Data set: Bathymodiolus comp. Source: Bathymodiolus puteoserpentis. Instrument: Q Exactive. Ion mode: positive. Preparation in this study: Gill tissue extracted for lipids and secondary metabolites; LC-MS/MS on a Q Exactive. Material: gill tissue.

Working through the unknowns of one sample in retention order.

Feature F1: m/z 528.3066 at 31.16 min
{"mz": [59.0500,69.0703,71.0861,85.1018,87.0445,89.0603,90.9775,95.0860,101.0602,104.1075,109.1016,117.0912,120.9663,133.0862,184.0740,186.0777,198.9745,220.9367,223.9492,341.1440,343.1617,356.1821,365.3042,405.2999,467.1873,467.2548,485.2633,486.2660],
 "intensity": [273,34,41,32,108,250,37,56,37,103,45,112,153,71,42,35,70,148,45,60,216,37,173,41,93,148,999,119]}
Ion formula C25H48NNaO7P+; adduct and structure open.

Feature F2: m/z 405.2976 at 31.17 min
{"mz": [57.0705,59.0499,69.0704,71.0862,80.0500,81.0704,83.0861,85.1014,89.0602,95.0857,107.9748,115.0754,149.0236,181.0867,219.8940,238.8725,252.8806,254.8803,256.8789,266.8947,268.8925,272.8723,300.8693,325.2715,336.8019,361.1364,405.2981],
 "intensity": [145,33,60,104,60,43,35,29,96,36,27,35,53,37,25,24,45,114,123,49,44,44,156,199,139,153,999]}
Ion formula probably C23H42NaO4+. Another ion of the same compound would help confirm this.

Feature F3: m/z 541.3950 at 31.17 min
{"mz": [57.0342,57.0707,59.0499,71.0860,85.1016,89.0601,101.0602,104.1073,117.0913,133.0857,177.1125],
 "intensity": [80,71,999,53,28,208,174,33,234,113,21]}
[M+H]+ of C27H56O10; probably PPG (9), CC(O)COC(C)COC(C)COC(C)COC(C)COC(C)COC(C)COC(C)COC(C)CO or a near isomer. Confidence 0.78.
Assigned peaks: m/z 133.0857 C6H13O3+; m/z 117.0913 C6H13O2+; m/z 101.0602 C5H9O2+; m/z 89.0601 C4H9O2+; m/z 71.0860 C5H11+; m/z 59.0499 C3H7O+; m/z 57.0707 C4H9+; m/z 57.0342 C3H5O+
Chance of each structure for C27H56O10 [M+H]+: PPG (9), CC(O)COC(C)COC(C)COC(C)COC(C)COC(C)COC(C)COC(C)COC(C)CO: 0.50; something else: 0.50

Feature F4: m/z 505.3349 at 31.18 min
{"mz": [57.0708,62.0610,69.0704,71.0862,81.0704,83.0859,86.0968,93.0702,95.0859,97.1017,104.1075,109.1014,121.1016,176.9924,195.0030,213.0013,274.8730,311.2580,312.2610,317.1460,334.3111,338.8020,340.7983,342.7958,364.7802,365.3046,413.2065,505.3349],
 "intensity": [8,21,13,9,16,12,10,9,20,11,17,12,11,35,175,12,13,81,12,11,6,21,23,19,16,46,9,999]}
Ion formula probably C24H50NaO9+. Another ion of the same compound would help confirm this.

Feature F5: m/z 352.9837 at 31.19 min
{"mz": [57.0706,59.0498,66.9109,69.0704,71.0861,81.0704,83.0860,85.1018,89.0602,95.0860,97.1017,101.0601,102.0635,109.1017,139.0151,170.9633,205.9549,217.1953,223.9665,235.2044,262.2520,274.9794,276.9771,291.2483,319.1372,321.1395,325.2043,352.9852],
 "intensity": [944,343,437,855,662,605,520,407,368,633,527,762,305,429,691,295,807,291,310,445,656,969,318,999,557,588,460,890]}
Fragments with one fitting formula: 109.1017 C8H13+, 101.0601 C5H9O2+, 97.1017 C7H13+, 95.0860 C7H11+, 89.0602 C4H9O2+, 85.1018 C6H13+, 83.0860 C6H11+, 81.0704 C6H9+, 71.0861 C5H11+, 69.0704 C5H9+, 59.0498 C3H7O+. Possible markers: 89.0602 (polyethylene glycol unit). No formula scored well. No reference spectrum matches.

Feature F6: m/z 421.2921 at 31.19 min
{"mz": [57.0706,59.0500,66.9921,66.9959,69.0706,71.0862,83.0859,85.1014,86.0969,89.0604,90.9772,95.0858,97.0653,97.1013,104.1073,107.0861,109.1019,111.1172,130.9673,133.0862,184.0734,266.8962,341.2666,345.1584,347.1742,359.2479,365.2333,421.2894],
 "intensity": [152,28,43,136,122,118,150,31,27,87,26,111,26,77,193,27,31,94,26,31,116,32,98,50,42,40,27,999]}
Fragments with one fitting formula: 133.0862 C6H13O3+, 111.1172 C8H15+, 109.1019 C8H13+, 107.0861 C8H11+, 104.1073 C5H14NO+, 97.1013 C7H13+, 97.0653 C6H9O+, 95.0858 C7H11+, 89.0604 C4H9O2+, 86.0969 C5H12N+, 85.1014 C6H13+, 83.0859 C6H11+, 71.0862 C5H11+, 69.0706 C5H9+. Possible markers: 133.0862 (polyethylene glycol unit), 104.1073 (choline), 89.0604 (polyethylene glycol unit). No formula scored well. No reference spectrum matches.

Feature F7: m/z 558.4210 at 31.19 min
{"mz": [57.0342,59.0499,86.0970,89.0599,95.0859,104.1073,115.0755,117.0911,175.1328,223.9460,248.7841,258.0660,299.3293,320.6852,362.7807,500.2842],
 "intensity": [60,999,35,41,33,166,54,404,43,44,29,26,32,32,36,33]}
Tentatively PPG (9), CC(O)COC(C)COC(C)COC(C)COC(C)COC(C)COC(C)COC(C)COC(C)CO (C27H56O10, [M+NH4]+). Class: Organooxygen compounds. Confidence 0.57.
Assigned peaks: m/z 175.1328 C9H19O3+; m/z 117.0911 C6H13O2+; m/z 115.0755 C6H11O2+; m/z 89.0599 C4H9O2+; m/z 59.0499 C3H7O+; m/z 57.0342 C3H5O+
Chance of each structure for C27H56O10 [M+NH4]+: PPG (9), CC(O)COC(C)COC(C)COC(C)COC(C)COC(C)COC(C)COC(C)COC(C)CO: 0.57; something else: 0.43

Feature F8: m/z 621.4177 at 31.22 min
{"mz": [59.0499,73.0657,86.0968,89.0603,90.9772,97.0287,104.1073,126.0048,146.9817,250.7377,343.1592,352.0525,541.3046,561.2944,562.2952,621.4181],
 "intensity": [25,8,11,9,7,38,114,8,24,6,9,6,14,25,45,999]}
Ion formula C30H62NaO11+; adduct and structure open. Another ion of the same compound would help confirm this.
